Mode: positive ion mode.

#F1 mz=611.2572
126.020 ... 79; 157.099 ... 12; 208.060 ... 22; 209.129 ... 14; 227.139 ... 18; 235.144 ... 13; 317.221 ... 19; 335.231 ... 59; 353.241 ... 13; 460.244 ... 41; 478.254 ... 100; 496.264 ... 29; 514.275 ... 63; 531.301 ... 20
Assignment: Tentative composition C26H45N2O10S2+. The selected precursor is its M+2 isotope peak. Estimated probability 0.64. Retention 4.7 min.

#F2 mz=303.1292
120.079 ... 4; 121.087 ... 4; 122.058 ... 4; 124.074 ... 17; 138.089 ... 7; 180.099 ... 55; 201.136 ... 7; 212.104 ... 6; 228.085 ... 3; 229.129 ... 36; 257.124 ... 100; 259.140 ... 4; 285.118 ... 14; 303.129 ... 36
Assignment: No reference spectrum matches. Formula candidates: C11H19N4O6+ (86% of fragment height). Precursor loses H2O to 285.118, CH2O2 to 257.124, C2H2O3 to 229.129. Retention 4.6 min.

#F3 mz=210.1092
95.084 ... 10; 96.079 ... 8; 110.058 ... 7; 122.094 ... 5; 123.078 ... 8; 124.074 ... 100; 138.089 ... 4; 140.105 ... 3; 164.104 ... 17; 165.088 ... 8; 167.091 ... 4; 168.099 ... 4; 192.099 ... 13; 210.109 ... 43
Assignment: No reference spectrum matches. Formula candidates: C9H17NNaO3+ (85% of fragment height). Precursor loses H2O to 192.099, CH2O2 to 164.104. Retention 4.6 min.

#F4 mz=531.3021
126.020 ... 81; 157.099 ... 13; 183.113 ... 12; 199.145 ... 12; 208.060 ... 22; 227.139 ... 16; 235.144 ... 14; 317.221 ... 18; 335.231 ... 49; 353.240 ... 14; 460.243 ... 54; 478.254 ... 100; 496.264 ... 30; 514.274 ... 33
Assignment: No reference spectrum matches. Formula: undetermined. Precursor loses NH3 to 514.274, H2O + NH3 to 496.264. Retention 4.7 min.

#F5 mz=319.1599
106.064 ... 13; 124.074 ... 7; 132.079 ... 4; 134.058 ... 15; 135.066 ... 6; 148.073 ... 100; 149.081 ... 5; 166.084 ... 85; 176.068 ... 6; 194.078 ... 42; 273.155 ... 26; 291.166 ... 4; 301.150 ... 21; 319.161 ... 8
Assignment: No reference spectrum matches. Formula: undetermined. Precursor loses H2O to 301.150, CH2O2 to 273.155. Retention 4.7 min.

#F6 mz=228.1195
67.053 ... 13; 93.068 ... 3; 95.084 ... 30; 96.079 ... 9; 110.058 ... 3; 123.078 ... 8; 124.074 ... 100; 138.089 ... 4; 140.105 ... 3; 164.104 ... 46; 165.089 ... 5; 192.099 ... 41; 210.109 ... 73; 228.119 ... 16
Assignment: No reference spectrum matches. Formula candidates: C9H19NNaO4+ (80% of fragment height). Precursor loses H2O to 210.109, 2 H2O to 192.099, CH2O2 + H2O to 164.104. Retention 4.6 min.

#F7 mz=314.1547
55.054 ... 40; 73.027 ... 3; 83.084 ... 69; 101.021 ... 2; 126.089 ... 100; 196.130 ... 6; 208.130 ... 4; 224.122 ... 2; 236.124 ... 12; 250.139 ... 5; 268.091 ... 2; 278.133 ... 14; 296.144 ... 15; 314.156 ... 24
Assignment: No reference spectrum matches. Formula: undetermined. Precursor loses H2O to 296.144, 2 H2O to 278.133. Small ions: 55.054 C4H7+. Retention 4.6 min.

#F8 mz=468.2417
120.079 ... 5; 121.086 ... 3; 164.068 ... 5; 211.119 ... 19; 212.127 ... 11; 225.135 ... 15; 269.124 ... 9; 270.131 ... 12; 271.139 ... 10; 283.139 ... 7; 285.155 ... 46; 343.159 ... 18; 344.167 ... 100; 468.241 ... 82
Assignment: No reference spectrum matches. Formula candidates: C20H38NO11+ (97% of fragment height). Retention 4.6 min.

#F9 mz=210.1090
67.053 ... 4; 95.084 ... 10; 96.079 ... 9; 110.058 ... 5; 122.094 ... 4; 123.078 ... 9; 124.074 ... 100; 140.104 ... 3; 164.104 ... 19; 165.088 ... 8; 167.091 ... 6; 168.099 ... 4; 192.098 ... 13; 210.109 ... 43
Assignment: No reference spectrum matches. Formula: undetermined. Precursor loses H2O to 192.098, CH2O2 to 164.104. Retention 4.7 min.

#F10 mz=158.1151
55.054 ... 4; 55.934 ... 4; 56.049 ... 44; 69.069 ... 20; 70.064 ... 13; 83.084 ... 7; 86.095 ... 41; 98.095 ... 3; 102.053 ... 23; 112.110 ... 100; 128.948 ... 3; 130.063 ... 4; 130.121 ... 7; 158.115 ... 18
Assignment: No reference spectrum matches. Formula: undetermined. Precursor loses CH2O2 to 112.110, C4H8 to 102.053. Small ions: 56.049 C3H6N+. Retention 4.6 min.

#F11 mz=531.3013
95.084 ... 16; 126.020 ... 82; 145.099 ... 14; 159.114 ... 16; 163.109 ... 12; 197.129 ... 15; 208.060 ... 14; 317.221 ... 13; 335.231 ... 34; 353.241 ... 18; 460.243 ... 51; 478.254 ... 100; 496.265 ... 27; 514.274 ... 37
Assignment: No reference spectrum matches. Formula: undetermined. Precursor loses NH3 to 514.274, H2O + NH3 to 496.265. Retention 4.8 min.

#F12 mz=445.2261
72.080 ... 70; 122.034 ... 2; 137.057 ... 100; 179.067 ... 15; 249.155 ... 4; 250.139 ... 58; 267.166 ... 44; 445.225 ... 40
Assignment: Tentative composition C21H34NO9+. The selected precursor is its M+1 isotope peak. Retention 4.6 min.

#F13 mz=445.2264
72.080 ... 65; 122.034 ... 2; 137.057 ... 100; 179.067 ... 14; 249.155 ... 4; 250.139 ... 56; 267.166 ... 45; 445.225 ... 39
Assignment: Tentative composition C21H34NO9+. The selected precursor is its M+1 isotope peak. Retention 4.5 min.

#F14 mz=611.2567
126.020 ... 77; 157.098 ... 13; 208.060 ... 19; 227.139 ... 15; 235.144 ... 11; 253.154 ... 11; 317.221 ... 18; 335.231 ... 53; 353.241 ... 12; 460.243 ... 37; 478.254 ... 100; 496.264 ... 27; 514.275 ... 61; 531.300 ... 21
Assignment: Tentative composition C26H45N2O10S2+. The selected precursor is its M+2 isotope peak. Estimated probability 0.63. Retention 4.8 min.

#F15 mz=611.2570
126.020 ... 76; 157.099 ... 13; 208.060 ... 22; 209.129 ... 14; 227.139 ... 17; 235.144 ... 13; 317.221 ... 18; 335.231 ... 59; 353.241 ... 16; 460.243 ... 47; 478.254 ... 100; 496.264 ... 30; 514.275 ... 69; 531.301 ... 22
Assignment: Tentative composition C26H45N2O10S2+. The selected precursor is its M+2 isotope peak. Estimated probability 0.63. Retention 4.7 min.

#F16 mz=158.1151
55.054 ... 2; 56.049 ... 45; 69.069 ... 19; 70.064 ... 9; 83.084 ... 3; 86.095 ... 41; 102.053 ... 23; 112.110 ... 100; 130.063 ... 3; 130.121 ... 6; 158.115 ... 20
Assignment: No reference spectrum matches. Formula: undetermined. Precursor loses CH2O2 to 112.110, C4H8 to 102.053. Small ions: 56.049 C3H6N+. Retention 4.9 min.

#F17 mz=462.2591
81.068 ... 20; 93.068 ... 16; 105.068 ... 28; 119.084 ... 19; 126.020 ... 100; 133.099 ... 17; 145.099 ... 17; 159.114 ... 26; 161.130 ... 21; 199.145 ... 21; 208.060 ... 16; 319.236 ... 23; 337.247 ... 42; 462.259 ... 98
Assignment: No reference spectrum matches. Formula candidates: C20H42NNaO7P+ (83% of fragment height). Retention 4.8 min.

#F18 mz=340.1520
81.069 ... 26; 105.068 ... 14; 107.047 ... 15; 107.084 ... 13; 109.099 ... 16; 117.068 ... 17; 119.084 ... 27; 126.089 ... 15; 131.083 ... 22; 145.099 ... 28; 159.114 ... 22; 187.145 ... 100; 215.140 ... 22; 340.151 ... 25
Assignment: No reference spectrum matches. Formula: undetermined. Retention 4.9 min.

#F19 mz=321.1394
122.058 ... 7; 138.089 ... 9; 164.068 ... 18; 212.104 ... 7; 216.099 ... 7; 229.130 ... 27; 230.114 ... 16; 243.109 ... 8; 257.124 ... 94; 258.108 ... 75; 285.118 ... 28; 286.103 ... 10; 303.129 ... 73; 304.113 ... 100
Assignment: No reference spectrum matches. Formula: undetermined. Precursor loses NH3 to 304.113, H2O to 303.129, 2 H2O to 285.118, CH2O2 + H2O to 257.124. Retention 4.6 min.

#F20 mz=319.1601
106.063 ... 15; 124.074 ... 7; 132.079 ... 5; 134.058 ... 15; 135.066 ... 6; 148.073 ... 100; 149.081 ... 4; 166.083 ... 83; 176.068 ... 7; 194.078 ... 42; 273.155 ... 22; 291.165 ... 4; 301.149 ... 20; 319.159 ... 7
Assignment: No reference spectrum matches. Formula candidates: C12H23N4O6+ (85% of fragment height). Precursor loses H2O to 301.149, CH2O2 to 273.155. Retention 4.7 min.

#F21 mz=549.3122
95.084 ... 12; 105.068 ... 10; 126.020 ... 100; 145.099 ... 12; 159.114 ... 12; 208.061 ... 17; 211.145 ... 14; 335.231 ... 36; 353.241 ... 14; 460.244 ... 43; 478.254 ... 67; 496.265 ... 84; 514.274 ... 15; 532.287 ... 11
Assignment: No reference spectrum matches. Formula: undetermined. Precursor loses NH3 to 532.287, H2O + NH3 to 514.274. Retention 4.6 min.

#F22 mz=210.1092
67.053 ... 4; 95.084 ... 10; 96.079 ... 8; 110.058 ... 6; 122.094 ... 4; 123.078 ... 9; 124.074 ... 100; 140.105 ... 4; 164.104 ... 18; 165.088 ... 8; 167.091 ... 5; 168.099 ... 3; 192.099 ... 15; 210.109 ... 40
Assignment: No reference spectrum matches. Formula: undetermined. Precursor loses H2O to 192.099, CH2O2 to 164.104. Retention 4.6 min.

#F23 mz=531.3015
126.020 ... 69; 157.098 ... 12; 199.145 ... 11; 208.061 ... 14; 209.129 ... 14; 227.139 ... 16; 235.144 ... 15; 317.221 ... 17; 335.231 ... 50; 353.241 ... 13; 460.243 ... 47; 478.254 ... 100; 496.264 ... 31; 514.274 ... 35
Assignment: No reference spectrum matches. Formula: undetermined. Precursor loses NH3 to 514.274, H2O + NH3 to 496.264. Retention 4.6 min.

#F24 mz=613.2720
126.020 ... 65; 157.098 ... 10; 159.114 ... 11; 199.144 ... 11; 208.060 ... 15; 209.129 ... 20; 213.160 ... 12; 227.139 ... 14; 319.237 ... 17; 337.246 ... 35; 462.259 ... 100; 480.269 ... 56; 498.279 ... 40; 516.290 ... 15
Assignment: Tentative composition C26H47N2O10S2+. The selected precursor is its M+2 isotope peak. Estimated probability 0.58. Retention 4.8 min.

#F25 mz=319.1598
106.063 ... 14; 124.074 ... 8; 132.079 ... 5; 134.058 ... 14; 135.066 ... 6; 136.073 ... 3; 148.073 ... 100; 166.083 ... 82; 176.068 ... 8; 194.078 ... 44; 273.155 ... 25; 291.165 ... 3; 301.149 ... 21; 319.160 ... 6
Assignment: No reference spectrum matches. Formula: undetermined. Precursor loses H2O to 301.149, CH2O2 to 273.155. Retention 4.8 min.

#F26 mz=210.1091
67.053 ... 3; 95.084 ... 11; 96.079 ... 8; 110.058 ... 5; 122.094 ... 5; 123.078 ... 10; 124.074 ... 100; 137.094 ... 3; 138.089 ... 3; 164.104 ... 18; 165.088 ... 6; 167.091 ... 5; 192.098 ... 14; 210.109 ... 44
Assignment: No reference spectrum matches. Formula: undetermined. Precursor loses H2O to 192.098, CH2O2 to 164.104. Retention 4.8 min.

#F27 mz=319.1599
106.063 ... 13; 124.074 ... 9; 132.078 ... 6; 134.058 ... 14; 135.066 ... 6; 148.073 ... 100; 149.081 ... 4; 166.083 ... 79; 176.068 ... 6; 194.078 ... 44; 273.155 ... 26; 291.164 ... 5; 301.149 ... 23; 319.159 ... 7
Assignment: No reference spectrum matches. Formula: undetermined. Precursor loses H2O to 301.149, CH2O2 to 273.155. Retention 4.9 min.

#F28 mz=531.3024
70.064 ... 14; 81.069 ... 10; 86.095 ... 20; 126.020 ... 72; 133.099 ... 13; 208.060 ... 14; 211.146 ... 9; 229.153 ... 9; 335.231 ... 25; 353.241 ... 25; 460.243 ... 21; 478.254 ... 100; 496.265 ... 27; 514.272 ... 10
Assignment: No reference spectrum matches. Formula: undetermined. Precursor loses H2O + NH3 to 496.265. Retention 4.6 min.

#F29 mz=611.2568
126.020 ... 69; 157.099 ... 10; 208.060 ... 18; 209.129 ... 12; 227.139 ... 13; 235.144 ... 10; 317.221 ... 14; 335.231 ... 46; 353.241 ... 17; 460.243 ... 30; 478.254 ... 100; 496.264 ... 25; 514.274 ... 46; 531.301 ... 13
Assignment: Tentative composition C26H45N2O10S2+. The selected precursor is its M+2 isotope peak. Estimated probability 0.59. Retention 4.6 min.

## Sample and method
Species: Mus musculus
Mass spectrometer: Q Exactive
Study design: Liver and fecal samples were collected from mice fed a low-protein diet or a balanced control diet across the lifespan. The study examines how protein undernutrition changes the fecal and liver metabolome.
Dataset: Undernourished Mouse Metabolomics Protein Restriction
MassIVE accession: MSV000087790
